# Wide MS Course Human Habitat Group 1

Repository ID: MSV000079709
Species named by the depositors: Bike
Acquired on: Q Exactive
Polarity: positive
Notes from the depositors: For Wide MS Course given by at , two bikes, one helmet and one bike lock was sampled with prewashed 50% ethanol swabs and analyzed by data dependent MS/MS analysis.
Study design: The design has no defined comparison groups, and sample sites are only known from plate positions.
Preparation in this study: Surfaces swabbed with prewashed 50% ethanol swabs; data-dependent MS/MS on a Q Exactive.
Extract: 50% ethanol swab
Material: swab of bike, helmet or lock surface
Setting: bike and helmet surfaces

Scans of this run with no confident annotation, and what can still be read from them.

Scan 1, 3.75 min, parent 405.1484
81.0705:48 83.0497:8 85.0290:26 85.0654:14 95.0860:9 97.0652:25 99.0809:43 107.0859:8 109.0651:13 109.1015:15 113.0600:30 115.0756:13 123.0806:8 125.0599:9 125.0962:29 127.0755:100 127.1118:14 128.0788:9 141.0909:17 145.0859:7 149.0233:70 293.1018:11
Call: Tentative formulas, best first: C28H21O3+ (score 0.75, explains 93%); C20H25N2O5S+ (score 0.17, explains 93%). If C28H21O3+: peaks explained: 125.0599 C7H9O2+, 113.0600 C6H9O2+, 109.0651 C7H9O+, 107.0859 C8H11+, 97.0652 C6H9O+, 85.0654 C5H9O+, 85.0290 C4H5O2+, 83.0497 C5H7O+, 81.0705 C6H9+. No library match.

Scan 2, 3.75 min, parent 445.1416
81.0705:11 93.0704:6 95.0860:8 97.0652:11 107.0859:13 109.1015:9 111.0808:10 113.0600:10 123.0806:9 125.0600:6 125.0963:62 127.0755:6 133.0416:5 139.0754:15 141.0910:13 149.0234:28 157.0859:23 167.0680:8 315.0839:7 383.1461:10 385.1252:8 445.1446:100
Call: Small ions: 157.0859 C8H13O3+, 141.0910 C8H13O2+, 127.0755 C7H11O2+, 125.0600 C7H9O2+, 113.0600 C6H9O2+, 111.0808 C7H11O+, 109.1015 C8H13+, 107.0859 C8H11+, 97.0652 C6H9O+, 95.0860 C7H11+, 93.0704 C7H9+, 81.0705 C6H9+. Tentative formulas, best first: C16H26N2NaO11+ (score 0.19, explains 95%). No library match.

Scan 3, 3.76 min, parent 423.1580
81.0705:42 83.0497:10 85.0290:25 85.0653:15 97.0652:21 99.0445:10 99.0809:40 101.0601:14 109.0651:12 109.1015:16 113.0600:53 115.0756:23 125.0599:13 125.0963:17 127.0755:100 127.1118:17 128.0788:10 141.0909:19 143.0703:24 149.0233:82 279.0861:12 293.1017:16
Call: Tentative formulas, best first: C20H27N2O6S+ (score 0.58, explains 97%); C28H23O4+ (score 0.37, explains 89%). The first would be C20H26N2O6S as [M+H]+. If C20H27N2O6S+: peaks explained: 293.1017 C15H17O6+, 279.0861 C14H15O6+, 143.0703 C7H11O3+, 141.0909 C8H13O2+, 127.1118 C8H15O+, 127.0755 C7H11O2+, 125.0599 C7H9O2+, 115.0756 C6H11O2+, 113.0600 C6H9O2+, 109.1015 C8H13+, 109.0651 C7H9O+, 101.0601 C5H9O2+, 99.0809 C6H11O+, 99.0445 C5H7O2+, 97.0652 C6H9O+, 85.0653 C5H9O+, 85.0290 C4H5O2+, 83.0497 C5H7O+, 81.0705 C6H9+. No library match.

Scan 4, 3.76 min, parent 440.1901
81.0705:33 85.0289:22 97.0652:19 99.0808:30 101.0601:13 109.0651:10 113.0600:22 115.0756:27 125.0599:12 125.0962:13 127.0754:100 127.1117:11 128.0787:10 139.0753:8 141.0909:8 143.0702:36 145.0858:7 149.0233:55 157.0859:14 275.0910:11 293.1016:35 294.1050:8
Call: Likely formula C21H26O9 ([M+NH4]+, ion C21H30NO9+).
Assigned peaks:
293.1016 C15H17O6+
275.0910 C15H15O5+
157.0859 C8H13O3+
145.0858 C7H13O3+
143.0702 C7H11O3+
141.0909 C8H13O2+
139.0753 C8H11O2+
127.1117 C8H15O+
127.0754 C7H11O2+
125.0599 C7H9O2+
115.0756 C6H11O2+
113.0600 C6H9O2+
109.0651 C7H9O+
101.0601 C5H9O2+
99.0808 C6H11O+
97.0652 C6H9O+
85.0289 C4H5O2+
81.0705 C6H9+

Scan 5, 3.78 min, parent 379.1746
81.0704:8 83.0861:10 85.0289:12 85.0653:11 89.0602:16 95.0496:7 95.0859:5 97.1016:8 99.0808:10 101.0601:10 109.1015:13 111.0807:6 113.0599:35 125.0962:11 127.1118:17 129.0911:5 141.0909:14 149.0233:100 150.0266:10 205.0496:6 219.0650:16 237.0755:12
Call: Best ion formula, uncertain: C20H27O7+.
Assigned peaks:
237.0755 C12H13O5+
219.0650 C12H11O4+
205.0496 C11H9O4+
141.0909 C8H13O2+
129.0911 C7H13O2+
127.1118 C8H15O+
113.0599 C6H9O2+
111.0807 C7H11O+
109.1015 C8H13+
101.0601 C5H9O2+
99.0808 C6H11O+
97.1016 C7H13+
95.0859 C7H11+
95.0496 C6H7O+
89.0602 C4H9O2+
85.0653 C5H9O+
85.0289 C4H5O2+
83.0861 C6H11+
81.0704 C6H9+

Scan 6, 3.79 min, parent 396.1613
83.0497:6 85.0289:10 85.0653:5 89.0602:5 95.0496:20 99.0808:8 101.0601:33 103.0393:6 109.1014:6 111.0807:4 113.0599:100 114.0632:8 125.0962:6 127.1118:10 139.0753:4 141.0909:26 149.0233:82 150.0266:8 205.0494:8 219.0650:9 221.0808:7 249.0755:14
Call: Small ions: 141.0909 C8H13O2+, 127.1118 C8H15O+, 113.0599 C6H9O2+, 109.1014 C8H13+, 103.0393 C4H7O3+, 101.0601 C5H9O2+, 99.0808 C6H11O+, 95.0496 C6H7O+, 85.0653 C5H9O+, 85.0289 C4H5O2+, 83.0497 C5H7O+. No formula scored well. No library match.

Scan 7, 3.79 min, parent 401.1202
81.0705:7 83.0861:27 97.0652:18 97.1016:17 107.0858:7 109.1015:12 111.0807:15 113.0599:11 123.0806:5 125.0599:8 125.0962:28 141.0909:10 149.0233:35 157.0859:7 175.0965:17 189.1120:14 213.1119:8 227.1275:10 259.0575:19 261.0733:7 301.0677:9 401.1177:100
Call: Tentative formulas, best first: C19H20F3O6+ (score 0.69, explains 100%); C19H22NaO8+ (score 0.19, explains 100%). The first would be C19H19F3O6 as [M+H]+. If C19H20F3O6+: fragments: 259.0575 C12H10F3O3+, 227.1275 C12H19O4+, 213.1119 C11H17O4+, 189.1120 C9H17O4+, 175.0965 C8H15O4+, 157.0859 C8H13O3+, 141.0909 C8H13O2+, 113.0599 C6H9O2+, 111.0807 C7H11O+, 109.1015 C8H13+, 97.1016 C7H13+, 97.0652 C6H9O+, 83.0861 C6H11+, 81.0705 C6H9+. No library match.

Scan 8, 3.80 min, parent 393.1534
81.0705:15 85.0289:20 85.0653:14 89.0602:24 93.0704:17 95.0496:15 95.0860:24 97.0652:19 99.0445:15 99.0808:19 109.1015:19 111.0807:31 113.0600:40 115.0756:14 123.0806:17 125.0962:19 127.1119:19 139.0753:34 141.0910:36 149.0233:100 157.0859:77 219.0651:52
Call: Best ion formula, uncertain: C20H25O8+. Another ion of the same compound would help confirm this.
Assigned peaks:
219.0651 C12H11O4+
157.0859 C8H13O3+
141.0910 C8H13O2+
139.0753 C8H11O2+
127.1119 C8H15O+
115.0756 C6H11O2+
113.0600 C6H9O2+
111.0807 C7H11O+
109.1015 C8H13+
99.0808 C6H11O+
99.0445 C5H7O2+
97.0652 C6H9O+
95.0860 C7H11+
95.0496 C6H7O+
93.0704 C7H9+
89.0602 C4H9O2+
85.0653 C5H9O+
85.0289 C4H5O2+
81.0705 C6H9+

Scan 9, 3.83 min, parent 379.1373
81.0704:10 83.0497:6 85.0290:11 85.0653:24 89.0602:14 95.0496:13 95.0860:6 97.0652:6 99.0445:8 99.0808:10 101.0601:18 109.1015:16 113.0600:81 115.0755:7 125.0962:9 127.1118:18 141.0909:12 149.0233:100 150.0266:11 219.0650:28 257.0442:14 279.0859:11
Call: Small ions: 141.0909 C8H13O2+, 127.1118 C8H15O+, 115.0755 C6H11O2+, 113.0600 C6H9O2+, 109.1015 C8H13+, 101.0601 C5H9O2+, 99.0808 C6H11O+, 99.0445 C5H7O2+, 97.0652 C6H9O+, 95.0860 C7H11+, 95.0496 C6H7O+, 89.0602 C4H9O2+, 85.0653 C5H9O+, 85.0290 C4H5O2+, 83.0497 C5H7O+, 81.0704 C6H9+. Tentative formulas, best first: C19H23O8+ (score 0.26, explains 92%). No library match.

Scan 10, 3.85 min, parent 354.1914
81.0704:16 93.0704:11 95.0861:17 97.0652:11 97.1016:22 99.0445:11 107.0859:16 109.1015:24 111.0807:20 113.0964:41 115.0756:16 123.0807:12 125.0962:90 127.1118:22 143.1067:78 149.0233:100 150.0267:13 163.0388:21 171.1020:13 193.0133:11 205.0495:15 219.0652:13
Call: Best ion formula, uncertain: C18H28NO6+.
Assigned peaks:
193.0133 C9H5O5+
171.1020 C9H15O3+
163.0388 C9H7O3+
143.1067 C8H15O2+
127.1118 C8H15O+
115.0756 C6H11O2+
113.0964 C7H13O+
111.0807 C7H11O+
109.1015 C8H13+
107.0859 C8H11+
99.0445 C5H7O2+
97.1016 C7H13+
97.0652 C6H9O+
95.0861 C7H11+
93.0704 C7H9+
81.0704 C6H9+

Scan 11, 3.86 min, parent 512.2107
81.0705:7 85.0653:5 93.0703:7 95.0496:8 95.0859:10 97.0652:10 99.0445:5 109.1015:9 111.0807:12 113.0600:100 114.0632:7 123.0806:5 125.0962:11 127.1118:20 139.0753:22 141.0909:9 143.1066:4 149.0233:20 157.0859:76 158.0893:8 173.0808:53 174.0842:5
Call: Small ions: 157.0859 C8H13O3+, 141.0909 C8H13O2+, 127.1118 C8H15O+, 113.0600 C6H9O2+, 111.0807 C7H11O+, 109.1015 C8H13+, 97.0652 C6H9O+, 95.0859 C7H11+, 95.0496 C6H7O+, 93.0703 C7H9+, 85.0653 C5H9O+, 81.0705 C6H9+. Tentative formulas, best first: C24H34NO11+ (score 0.20, explains 90%). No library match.

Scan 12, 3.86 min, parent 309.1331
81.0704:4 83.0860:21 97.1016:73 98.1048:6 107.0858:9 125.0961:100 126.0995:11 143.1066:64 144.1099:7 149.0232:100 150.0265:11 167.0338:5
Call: [M+H]+ of C16H20O6; probably Mono-(2-ethyl-5-carboxypentyl) phthalate, CCC(CCCC(=O)O)COC(=O)c1ccccc1C(=O)O or a near isomer.
Assigned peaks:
167.0338 C8H7O4+
143.1066 C8H15O2+
107.0858 C8H11+
97.1016 C7H13+
83.0860 C6H11+
81.0704 C6H9+
Chance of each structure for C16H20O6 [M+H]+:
Mono-(2-ethyl-5-carboxypentyl) phthalate, CCC(CCCC(=O)O)COC(=O)c1ccccc1C(=O)O, p=24%
mono[2-(carboxymethyl)hexyl] phthalate, CCCCC(COC(=O)c1ccccc1C(=O)O)CC(=O)O, p=18%
mono(7-carboxyheptyl) phthalate, O=C(O)CCCCCCCOC(=O)c1ccccc1C(=O)O, p=4%
Mono(2-ethyl-5-carboxypentyl) terephthalate, CCC(CCCC(=O)O)COC(=O)c1ccc(C(=O)O)cc1, p=3%
other, p=51%

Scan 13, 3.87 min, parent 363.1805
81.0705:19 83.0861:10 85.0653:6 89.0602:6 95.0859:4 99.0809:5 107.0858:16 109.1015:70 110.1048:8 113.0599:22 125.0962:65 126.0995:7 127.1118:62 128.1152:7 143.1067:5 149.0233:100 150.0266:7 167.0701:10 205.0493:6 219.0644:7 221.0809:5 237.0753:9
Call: Likely formula C20H26O6 ([M+H]+, ion C20H27O6+). Likely class: Benzene and substituted derivatives.
Assigned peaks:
237.0753 C12H13O5+
221.0809 C12H13O4+
219.0644 C12H11O4+
205.0493 C11H9O4+
167.0701 C9H11O3+
143.1067 C8H15O2+
127.1118 C8H15O+
113.0599 C6H9O2+
109.1015 C8H13+
107.0858 C8H11+
99.0809 C6H11O+
95.0859 C7H11+
89.0602 C4H9O2+
85.0653 C5H9O+
83.0861 C6H11+
81.0705 C6H9+

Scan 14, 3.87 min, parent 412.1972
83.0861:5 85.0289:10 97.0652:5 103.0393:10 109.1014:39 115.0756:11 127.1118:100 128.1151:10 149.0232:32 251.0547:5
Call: Tentative formulas, best first: C20H30NO8+ (score 0.72, explains 88%). The first would be C20H26O8 as [M+NH4]+. If C20H30NO8+: fragment formulas: 251.0547 C12H11O6+, 127.1118 C8H15O+, 115.0756 C6H11O2+, 109.1014 C8H13+, 103.0393 C4H7O3+, 97.0652 C6H9O+, 85.0289 C4H5O2+, 83.0861 C6H11+. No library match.

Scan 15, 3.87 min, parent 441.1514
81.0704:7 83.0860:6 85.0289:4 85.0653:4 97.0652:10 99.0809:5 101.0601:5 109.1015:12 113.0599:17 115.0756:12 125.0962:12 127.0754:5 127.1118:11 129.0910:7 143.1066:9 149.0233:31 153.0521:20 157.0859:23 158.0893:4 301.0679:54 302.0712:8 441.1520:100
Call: Small ions: 157.0859 C8H13O3+, 143.1066 C8H15O2+, 129.0910 C7H13O2+, 127.1118 C8H15O+, 127.0754 C7H11O2+, 115.0756 C6H11O2+, 113.0599 C6H9O2+, 109.1015 C8H13+, 101.0601 C5H9O2+, 99.0809 C6H11O+, 97.0652 C6H9O+, 85.0653 C5H9O+, 85.0289 C4H5O2+, 83.0860 C6H11+, 81.0704 C6H9+. Tentative formulas, best first: C22H26NaO8+ (score 0.32, explains 93%). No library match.

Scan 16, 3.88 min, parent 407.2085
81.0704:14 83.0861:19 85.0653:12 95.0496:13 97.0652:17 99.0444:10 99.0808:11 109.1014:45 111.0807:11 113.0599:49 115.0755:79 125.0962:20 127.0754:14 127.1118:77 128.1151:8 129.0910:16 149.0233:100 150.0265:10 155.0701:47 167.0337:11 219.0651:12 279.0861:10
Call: Small ions: 129.0910 C7H13O2+, 127.1118 C8H15O+, 127.0754 C7H11O2+, 115.0755 C6H11O2+, 113.0599 C6H9O2+, 111.0807 C7H11O+, 109.1014 C8H13+, 99.0808 C6H11O+, 99.0444 C5H7O2+, 97.0652 C6H9O+, 95.0496 C6H7O+, 85.0653 C5H9O+, 83.0861 C6H11+, 81.0704 C6H9+. No formula scored well. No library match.

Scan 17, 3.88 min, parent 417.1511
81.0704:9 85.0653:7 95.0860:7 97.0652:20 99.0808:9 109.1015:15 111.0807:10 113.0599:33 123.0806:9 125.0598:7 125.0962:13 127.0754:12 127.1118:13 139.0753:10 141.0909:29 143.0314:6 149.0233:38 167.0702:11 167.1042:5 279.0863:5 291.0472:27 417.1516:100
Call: Small ions: 141.0909 C8H13O2+, 127.1118 C8H15O+, 127.0754 C7H11O2+, 125.0598 C7H9O2+, 113.0599 C6H9O2+, 111.0807 C7H11O+, 109.1015 C8H13+, 99.0808 C6H11O+, 97.0652 C6H9O+, 95.0860 C7H11+, 85.0653 C5H9O+, 81.0704 C6H9+. Tentative formulas, best first: C17H25N2O10+ (score 0.47, explains 94%). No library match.

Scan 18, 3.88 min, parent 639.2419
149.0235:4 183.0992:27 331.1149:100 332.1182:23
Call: [2M+Na]+ of C16H20O6; probably Mono-(2-ethyl-5-carboxypentyl) phthalate, CCC(CCCC(=O)O)COC(=O)c1ccccc1C(=O)O or a near isomer. Another ion of the same compound would help confirm this.
Assigned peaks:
331.1149 C16H20NaO6+
183.0992 C8H16NaO3+

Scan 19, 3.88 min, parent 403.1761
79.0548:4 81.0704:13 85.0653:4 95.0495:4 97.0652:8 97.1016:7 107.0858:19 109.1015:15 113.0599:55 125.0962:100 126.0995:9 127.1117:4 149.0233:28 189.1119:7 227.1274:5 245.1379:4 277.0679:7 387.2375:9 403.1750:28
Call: Small ions: 113.0599 C6H9O2+, 109.1015 C8H13+, 107.0858 C8H11+, 97.1016 C7H13+, 97.0652 C6H9O+, 81.0704 C6H9+. Tentative formulas, best first: C22H27O7+ (score 0.45, explains 84%). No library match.

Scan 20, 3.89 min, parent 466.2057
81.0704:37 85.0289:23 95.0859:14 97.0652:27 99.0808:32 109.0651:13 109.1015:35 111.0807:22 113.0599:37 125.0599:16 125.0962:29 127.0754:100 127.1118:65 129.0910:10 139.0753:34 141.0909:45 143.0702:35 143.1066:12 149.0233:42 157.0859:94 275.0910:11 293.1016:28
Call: Small ions: 157.0859 C8H13O3+, 143.1066 C8H15O2+, 143.0702 C7H11O3+, 141.0909 C8H13O2+, 129.0910 C7H13O2+, 127.1118 C8H15O+, 127.0754 C7H11O2+, 125.0599 C7H9O2+, 113.0599 C6H9O2+, 111.0807 C7H11O+, 109.1015 C8H13+, 109.0651 C7H9O+, 99.0808 C6H11O+, 97.0652 C6H9O+, 95.0859 C7H11+, 85.0289 C4H5O2+, 81.0704 C6H9+. Tentative formulas, best first: C23H32NO9+ (score 0.35, explains 100%). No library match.

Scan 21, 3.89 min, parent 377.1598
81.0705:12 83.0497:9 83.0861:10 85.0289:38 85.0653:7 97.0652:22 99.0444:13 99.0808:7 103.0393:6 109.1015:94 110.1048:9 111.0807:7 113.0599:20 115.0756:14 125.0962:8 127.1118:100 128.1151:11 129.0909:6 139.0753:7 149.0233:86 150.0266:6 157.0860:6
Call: Likely formula C20H24O7 ([M+H]+, ion C20H25O7+).
Assigned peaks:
157.0860 C8H13O3+
139.0753 C8H11O2+
129.0909 C7H13O2+
127.1118 C8H15O+
115.0756 C6H11O2+
113.0599 C6H9O2+
111.0807 C7H11O+
109.1015 C8H13+
103.0393 C4H7O3+
99.0808 C6H11O+
99.0444 C5H7O2+
97.0652 C6H9O+
85.0653 C5H9O+
85.0289 C4H5O2+
83.0861 C6H11+
83.0497 C5H7O+
81.0705 C6H9+

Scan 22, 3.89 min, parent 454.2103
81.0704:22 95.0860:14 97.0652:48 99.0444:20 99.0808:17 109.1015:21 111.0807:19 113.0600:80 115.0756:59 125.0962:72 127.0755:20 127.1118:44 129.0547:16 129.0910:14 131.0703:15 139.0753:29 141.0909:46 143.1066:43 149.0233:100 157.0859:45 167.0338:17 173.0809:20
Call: Small ions: 157.0859 C8H13O3+, 143.1066 C8H15O2+, 141.0909 C8H13O2+, 131.0703 C6H11O3+, 129.0910 C7H13O2+, 129.0547 C6H9O3+, 127.1118 C8H15O+, 127.0755 C7H11O2+, 115.0756 C6H11O2+, 113.0600 C6H9O2+, 111.0807 C7H11O+, 109.1015 C8H13+, 99.0808 C6H11O+, 99.0444 C5H7O2+, 97.0652 C6H9O+, 95.0860 C7H11+, 81.0704 C6H9+. Tentative formulas, best first: C19H36NO9S+ (score 0.30, explains 100%). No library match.
